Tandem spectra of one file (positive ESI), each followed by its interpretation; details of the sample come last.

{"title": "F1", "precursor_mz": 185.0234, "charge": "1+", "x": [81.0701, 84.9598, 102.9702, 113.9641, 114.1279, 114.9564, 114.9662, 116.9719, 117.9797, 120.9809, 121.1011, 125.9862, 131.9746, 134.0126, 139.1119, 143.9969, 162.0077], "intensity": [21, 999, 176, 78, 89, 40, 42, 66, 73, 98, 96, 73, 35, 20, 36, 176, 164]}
Probably not a sample metabolite as such: calcium adduct ion, CaC5H9N2O3+. (p = 0.93). Eluted at 2.5 min.

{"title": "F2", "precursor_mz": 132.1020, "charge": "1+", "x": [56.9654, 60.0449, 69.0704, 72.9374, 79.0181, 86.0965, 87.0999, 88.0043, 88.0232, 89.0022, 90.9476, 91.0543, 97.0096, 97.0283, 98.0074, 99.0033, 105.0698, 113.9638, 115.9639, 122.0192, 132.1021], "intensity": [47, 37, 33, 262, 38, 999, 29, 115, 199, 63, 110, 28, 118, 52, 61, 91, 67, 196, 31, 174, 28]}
Ion C6H14NO2+, likely [M+H]+ of C6H13NO2; structure open. Some main peaks are unassigned, so the spectrum may be mixed. Eluted at 2.6 min.

{"title": "F3", "precursor_mz": 375.1306, "charge": "1+", "x": [69.0339, 70.0655, 72.0811, 73.0286, 74.0605, 84.0808, 86.0965, 87.1000, 93.0707, 97.0285, 102.0555, 110.0714, 114.0669, 115.0391, 116.0708, 120.0811, 121.0645, 125.0960, 130.0863, 132.1023, 166.0503, 172.0869, 197.1293, 208.0328, 210.0764, 215.1395, 227.0223, 243.0874, 285.0984, 295.3274, 306.9792, 321.0704, 324.9916, 339.1101, 357.1207, 375.1307], "intensity": [70, 356, 86, 215, 74, 464, 671, 72, 76, 327, 62, 63, 174, 70, 82, 130, 70, 78, 86, 116, 69, 75, 100, 65, 70, 115, 93, 999, 225, 61, 64, 311, 234, 73, 107, 976], "label": ["C4H5O+", "C4H8N+", "C4H10N+", "C3H5O2+", "C3H8NO+", "C5H10N+", "C5H12N+", "", "C7H9+", "C5H5O2+", "C4H8NO2+", "C5H8N3+", "C4H8N3O+", "C5H7O3+", "C5H10NO2+", "C8H10N+", "C8H9O+", "C8H13O+", "C6H12NO2+", "", "C8H8NO3+", "C10H10N3+", "", "", "C10H12NO4+ (loss of C7H7N3O2)", "", "", "C12H11N4O2+ (loss of C5H8O4)", "C14H13N4O3+ (loss of C3H6O3)", "", "", "", "", "C17H15N4O4+ (loss of 2 H2O)", "C17H17N4O5+ (loss of H2O)", "C17H19N4O6+ precursor"]}
Tentative composition C17H19N4O6+. (p = 0.68). Eluted at 2.6 min.
Ranked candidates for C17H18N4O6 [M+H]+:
- Vitamin B2 aldehyde, Cc1cc2nc3c(=O)[nH]c(=O)nc-3n(CC(O)C(O)C(O)C=O)c2cc1C 41%
- Cc1cc2nc3c(=O)[nH]c(=O)nc-3n(CC3OC(O)C(O)C3O)c2cc1C 11%
- Cc1cc2nc3c(=O)[nH]c(=O)nc-3n(C3OCC(O)C(O)C3O)c2cc1C 6%
- not listed 42%

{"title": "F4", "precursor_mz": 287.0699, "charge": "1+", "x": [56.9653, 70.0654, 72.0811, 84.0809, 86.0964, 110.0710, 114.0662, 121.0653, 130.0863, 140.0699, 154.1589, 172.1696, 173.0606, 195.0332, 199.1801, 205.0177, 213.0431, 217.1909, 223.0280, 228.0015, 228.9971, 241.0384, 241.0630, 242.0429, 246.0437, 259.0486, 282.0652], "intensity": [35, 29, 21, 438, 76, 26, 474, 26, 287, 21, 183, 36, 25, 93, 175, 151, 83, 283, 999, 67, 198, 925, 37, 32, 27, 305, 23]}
By mass alone: 86.0964 C5H12N+, 84.0809 C5H10N+. Often a marker: 84.0809 (lysine or pipecolate immonium); isomers are possible. No confident formula. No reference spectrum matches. Eluted at 2.6 min.

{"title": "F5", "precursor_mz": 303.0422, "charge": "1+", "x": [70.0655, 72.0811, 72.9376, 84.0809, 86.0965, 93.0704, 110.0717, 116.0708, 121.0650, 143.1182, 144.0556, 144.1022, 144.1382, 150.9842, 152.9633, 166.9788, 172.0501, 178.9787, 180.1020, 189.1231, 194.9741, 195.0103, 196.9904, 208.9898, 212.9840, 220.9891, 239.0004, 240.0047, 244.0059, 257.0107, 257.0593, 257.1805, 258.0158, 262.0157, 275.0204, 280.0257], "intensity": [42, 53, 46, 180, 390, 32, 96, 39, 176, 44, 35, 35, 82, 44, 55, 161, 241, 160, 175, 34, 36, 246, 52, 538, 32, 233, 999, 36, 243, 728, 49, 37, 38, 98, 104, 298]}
Probably not a sample metabolite as such: iron adduct ion, FeC13H15N2O3+. This scan alone may not settle the call. (p = 0.78). Eluted at 2.6 min.

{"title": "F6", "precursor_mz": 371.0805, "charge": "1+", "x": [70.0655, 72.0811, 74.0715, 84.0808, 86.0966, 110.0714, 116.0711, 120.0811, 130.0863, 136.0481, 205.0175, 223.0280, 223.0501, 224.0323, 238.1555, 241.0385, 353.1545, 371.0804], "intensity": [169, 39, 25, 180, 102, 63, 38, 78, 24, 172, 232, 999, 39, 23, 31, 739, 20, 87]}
Likely metal adduct ion. (p = 0.79). Eluted at 2.6 min.

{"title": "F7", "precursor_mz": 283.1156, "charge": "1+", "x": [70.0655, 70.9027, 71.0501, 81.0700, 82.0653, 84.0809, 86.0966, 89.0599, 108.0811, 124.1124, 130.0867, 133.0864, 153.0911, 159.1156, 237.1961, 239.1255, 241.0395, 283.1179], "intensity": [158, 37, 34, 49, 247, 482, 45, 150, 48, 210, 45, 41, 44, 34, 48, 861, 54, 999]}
Mass differences fit CO2 to 239.1255. By mass alone: 130.0867 C6H12NO2+, 124.1124 C8H14N+, 108.0811 C7H10N+, 89.0599 C4H9O2+, 86.0966 C5H12N+, 84.0809 C5H10N+, 82.0653 C5H8N+, 81.0700 C6H9+, 70.0655 C4H8N+. Often a marker: 89.0599 (polyethylene glycol unit), 84.0809 (lysine or pipecolate immonium), 70.0655 (proline immonium); isomers are possible. No confident formula. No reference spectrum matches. Eluted at 2.6 min.

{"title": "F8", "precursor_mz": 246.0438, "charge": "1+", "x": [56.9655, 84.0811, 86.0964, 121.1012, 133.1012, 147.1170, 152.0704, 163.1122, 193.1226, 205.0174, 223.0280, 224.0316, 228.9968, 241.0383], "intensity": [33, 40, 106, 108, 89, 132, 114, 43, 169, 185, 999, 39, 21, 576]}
No confident formula. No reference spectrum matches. Eluted at 2.6 min.

{"title": "F9", "precursor_mz": 359.2294, "charge": "1+", "x": [69.0704, 70.0654, 72.0810, 84.0809, 86.0965, 87.0554, 88.0393, 102.0549, 116.0707, 130.0863, 132.1021, 138.0915, 141.1024, 155.1180, 166.0858, 183.1131, 200.1395, 201.1233, 201.1424, 213.1228, 228.1350, 229.1189, 246.1451, 255.1723, 325.1769], "intensity": [36, 213, 41, 193, 965, 46, 27, 22, 41, 42, 131, 21, 161, 216, 68, 276, 999, 70, 37, 21, 213, 64, 22, 22, 22], "label": ["", "C4H8N+", "C4H10N+", "C5H10N+", "C5H12N+", "C3H7N2O+", "", "", "C5H10NO2+", "C6H12NO2+", "C6H14NO2+", "", "C7H13N2O+", "C8H15N2O+", "C9H12NO2+ (loss of C7H19N3O3)", "C9H15N2O2+ (loss of C7H16N2O3)", "C9H18N3O2+ (loss of C7H13NO3)", "C9H17N2O3+ (loss of C7H14N2O2)", "", "", "C10H18N3O3+ (loss of C6H13NO2)", "C10H17N2O4+ (loss of C6H14N2O)", "", "", ""]}
Tentatively Asn-Leu-Ile, CCC(C)C(NC(=O)C(CC(C)C)NC(=O)C(N)CC(N)=O)C(=O)O or a related isomer (C16H30N4O5, [M+H]+). (p = 0.52). Eluted at 2.6 min.

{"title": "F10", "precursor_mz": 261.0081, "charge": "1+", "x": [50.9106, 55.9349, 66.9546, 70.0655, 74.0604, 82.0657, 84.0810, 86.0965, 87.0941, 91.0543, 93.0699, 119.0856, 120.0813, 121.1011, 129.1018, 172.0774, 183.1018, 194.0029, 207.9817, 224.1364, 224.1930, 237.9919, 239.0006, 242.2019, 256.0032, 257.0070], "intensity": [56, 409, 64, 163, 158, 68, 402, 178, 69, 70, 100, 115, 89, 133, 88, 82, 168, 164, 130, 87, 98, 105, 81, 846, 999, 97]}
Probably not a sample metabolite as such: iron adduct ion, FeC11H11NO3+. (p = 0.62). Eluted at 2.6 min.

{"title": "F11", "precursor_mz": 432.2807, "charge": "1+", "x": [86.0965, 87.0442, 89.0598, 90.0630, 107.0703, 131.0703, 133.0860, 177.1123, 221.1393, 327.2007, 415.2542], "intensity": [27, 54, 999, 24, 21, 24, 615, 174, 20, 22, 109], "label": ["", "C4H7O2+", "C4H9O2+", "", "", "", "C6H13O3+", "C8H17O4+", "", "", "C18H39O10+ (loss of NH3)"]}
[M+NH4]+ of C18H38O10, probably Nonaethylene glycol, OCCOCCOCCOCCOCCOCCOCCOCCOCCO. (p = 0.71). Eluted at 2.6 min.
Ranked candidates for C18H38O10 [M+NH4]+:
- Nonaethylene glycol, OCCOCCOCCOCCOCCOCCOCCOCCOCCO 71%
- not listed 29%

{"title": "F12", "precursor_mz": 191.1066, "charge": "1+", "x": [67.0546, 79.0545, 81.0704, 91.0542, 93.0701, 103.0214, 105.0698, 105.9630, 107.0856, 114.0550, 116.9662, 119.0858, 120.0478, 121.1013, 131.0857, 135.1168, 139.9820, 145.1013, 146.0602, 149.0548, 149.0745, 149.0964, 158.0598, 163.1119, 164.1156, 167.0646, 167.9772, 173.0964, 174.0556, 191.1065], "intensity": [50, 81, 38, 47, 106, 64, 23, 63, 94, 83, 75, 136, 111, 50, 326, 252, 109, 323, 999, 21, 80, 124, 52, 658, 28, 24, 145, 26, 53, 215], "label": ["C5H7+ (loss of C7H8O2)", "C6H7+ (loss of C6H8O2)", "", "C7H7+ (loss of C5H8O2)", "C7H9+ (loss of C5H6O2)", "", "", "", "C8H11+ (loss of C4H4O2)", "", "", "C9H11+ (loss of C3H4O2)", "", "C9H13+ (loss of C3H2O2)", "C10H11+ (loss of C2H4O2)", "C10H15+ (loss of C2O2)", "", "C11H13+ (loss of CH2O2)", "", "", "", "C10H13O+ (loss of C2H2O)", "", "C11H15O+ (loss of CO)", "", "", "", "", "", "C12H15O2+ precursor"]}
Ion formula C12H15O2+; adduct and structure open. (p = 0.98). Eluted at 2.6 min.
Ranked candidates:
- Ligustilide, CCCC=C1OC(=O)C2=C1CCC=C2 as [M+H]+ 18%
- 2,9-dimethyldeca-2,4,6,8-tetraenedial, CC(C=O)=CC=CC=CC=C(C)C=O as [M+H]+ 4%
- O=C1CC2CCC(=O)C2CC=CCCO1 as [M+H-H2O]+ 3%
- not listed 75%

{"title": "F13", "precursor_mz": 493.2813, "charge": "1+", "x": [58.0657, 70.0655, 72.0811, 74.0603, 84.0809, 86.0966, 98.0966, 100.0759, 110.0714, 110.0968, 112.1124, 114.0666, 114.9285, 116.0707, 119.0493, 120.0570, 127.0885, 128.0708, 129.1027, 129.1383, 130.0501, 155.1181, 156.0771, 169.1344, 212.1758, 214.1915, 229.2017, 251.0701, 252.0749, 265.0849, 266.0877, 322.1427, 450.2400, 464.2553, 493.2823], "intensity": [29, 180, 111, 32, 242, 249, 169, 100, 31, 37, 126, 32, 27, 104, 192, 129, 25, 27, 34, 54, 35, 397, 38, 55, 65, 121, 179, 221, 31, 519, 48, 54, 39, 57, 999], "label": ["C3H8N+", "C4H8N+", "C4H10N+", "C3H8NO+", "C5H10N+", "C5H12N+", "C6H12N+", "C5H10NO+", "C5H8N3+", "C7H12N+", "C7H14N+", "C4H8N3O+", "", "C5H10NO2+", "C8H7O+", "C8H8O+•", "", "C6H10NO2+", "C6H13N2O+", "C7H17N2+", "C5H8NO3+", "C8H15N2O+", "C6H10N3O2+", "C9H17N2O+", "C11H22N3O+", "C11H24N3O+", "C11H25N4O+", "C16H11O3+", "", "", "", "", "C26H32N3O4+ (loss of C2H5N)", "C27H34N3O4+ (loss of CH3N)", "C28H37N4O4+ precursor"]}
Tentatively O=C1C2c3cc(ccc3OC2c2ccc(O)cc2)C2CC(O)=NCCCN1CCCCNCCCN2 or a related isomer (C28H36N4O4, [M+H]+). (p = 0.51). Eluted at 2.7 min.
Ranked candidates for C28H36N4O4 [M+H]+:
- O=C1C2c3cc(ccc3OC2c2ccc(O)cc2)C2CC(O)=NCCCN1CCCCNCCCN2 37%
- O=C1CC2NCCCNCCCCN(CCCN1)C(=O)C=Cc1ccc(O)c(c1)Oc1ccc2cc1 6%
- O=C1CC2NCCCCNCCCN(CCCN1)C(=O)C1c3cc2ccc3OC1c1ccc(O)cc1 4%
- O=C1CC2NCCCNCCCCN(CCCN1)C(=O)C1c3c(cccc32)OC1c1ccc(O)cc1 4%
- not listed 49%

{"title": "F14", "precursor_mz": 512.2028, "charge": "1+", "x": [70.0655, 72.0810, 84.0809, 86.0604, 86.0966, 110.0715, 116.0706, 128.0704, 140.0706, 148.0757, 192.1458, 194.2061, 234.0764, 237.0587, 239.0596, 239.1175, 261.1239, 267.1138, 279.1333, 281.1285, 287.1384, 299.0795, 299.1391, 309.1216, 315.0327, 327.1343, 328.1383, 353.1146, 379.3682, 409.0862, 468.1585, 475.0250], "intensity": [257, 61, 198, 36, 77, 59, 61, 47, 337, 320, 39, 41, 44, 41, 42, 48, 58, 59, 38, 34, 400, 71, 192, 50, 71, 999, 56, 235, 43, 53, 55, 40], "label": ["C4H8N+", "C4H10N+", "C5H10N+", "", "C5H12N+", "C5H8N3+", "C5H10NO2+", "C6H10NO2+", "C7H10NO2+", "C9H10NO+", "", "", "C12H12NO4+", "", "", "C15H15N2O+", "C14H17N2O3+", "C16H15N2O2+", "", "", "C16H19N2O3+", "", "C17H19N2O3+", "", "", "C18H19N2O4+ (loss of C8H11NO4)", "", "C19H17N2O5+ (loss of C7H13NO3)", "", "", "", ""]}
Tentative composition C26H30N3O8+. (p = 0.75). Eluted at 2.7 min.

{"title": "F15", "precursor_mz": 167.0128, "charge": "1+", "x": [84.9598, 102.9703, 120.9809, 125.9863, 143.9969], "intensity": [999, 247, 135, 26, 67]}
Likely inorganic or metal-containing ion. (p = 0.80). Eluted at 2.7 min.

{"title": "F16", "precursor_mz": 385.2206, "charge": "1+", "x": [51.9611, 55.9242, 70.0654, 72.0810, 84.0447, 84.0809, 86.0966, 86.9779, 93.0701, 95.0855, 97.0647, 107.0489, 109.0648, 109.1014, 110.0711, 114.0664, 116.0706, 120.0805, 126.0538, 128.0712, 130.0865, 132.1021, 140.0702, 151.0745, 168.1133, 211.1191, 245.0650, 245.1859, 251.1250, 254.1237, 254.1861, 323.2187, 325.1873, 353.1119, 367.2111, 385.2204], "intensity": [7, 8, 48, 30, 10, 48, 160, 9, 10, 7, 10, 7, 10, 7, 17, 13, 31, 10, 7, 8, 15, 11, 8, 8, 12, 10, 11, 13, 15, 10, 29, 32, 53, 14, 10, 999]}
By mass alone: 132.1021 C6H14NO2+, 130.0865 C6H12NO2+, 128.0712 C6H10NO2+, 120.0805 C8H10N+, 116.0706 C5H10NO2+, 114.0664 C4H8N3O+, 110.0711 C5H8N3+, 93.0701 C7H9+, 86.0966 C5H12N+, 84.0809 C5H10N+, 84.0447 C4H6NO+, 72.0810 C4H10N+, 70.0654 C4H8N+. Often a marker: 86.0966 (leucine or isoleucine immonium), 84.0809 (lysine or pipecolate immonium), 70.0654 (proline immonium); isomers are possible. No confident formula. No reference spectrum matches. Eluted at 2.7 min.
